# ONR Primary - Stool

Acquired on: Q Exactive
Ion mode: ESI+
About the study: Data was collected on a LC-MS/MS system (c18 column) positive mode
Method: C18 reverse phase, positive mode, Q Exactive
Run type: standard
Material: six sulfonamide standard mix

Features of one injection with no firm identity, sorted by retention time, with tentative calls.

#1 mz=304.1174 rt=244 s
54.8983(3) / 80.9326(4) / 202.0845(6) / 215.0949(8) / 216.1026(21) = C13H14NO2+ (loss of C3H4O3) / 230.0006(4) / 258.1119(100) = C15H16NO3+ (loss of CH2O2) / 259.1169(5) / 304.1168(89) = precursor
Result: C16H18NO5+; most likely C16H17NO5 as [M+H]+. No structure assigned.

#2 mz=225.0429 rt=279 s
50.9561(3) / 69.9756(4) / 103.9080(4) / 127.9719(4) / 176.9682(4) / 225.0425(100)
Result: Reads as inorganic or metal-containing ion.

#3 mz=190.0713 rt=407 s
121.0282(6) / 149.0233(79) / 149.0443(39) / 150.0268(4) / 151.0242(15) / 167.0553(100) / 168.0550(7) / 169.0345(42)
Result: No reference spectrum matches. No confident formula.

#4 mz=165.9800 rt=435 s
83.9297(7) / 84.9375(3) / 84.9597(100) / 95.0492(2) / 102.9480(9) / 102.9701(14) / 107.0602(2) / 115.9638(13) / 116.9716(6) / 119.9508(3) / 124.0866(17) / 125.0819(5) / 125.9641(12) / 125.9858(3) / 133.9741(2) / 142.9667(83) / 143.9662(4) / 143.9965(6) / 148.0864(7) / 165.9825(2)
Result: Reads as inorganic or metal-containing ion.
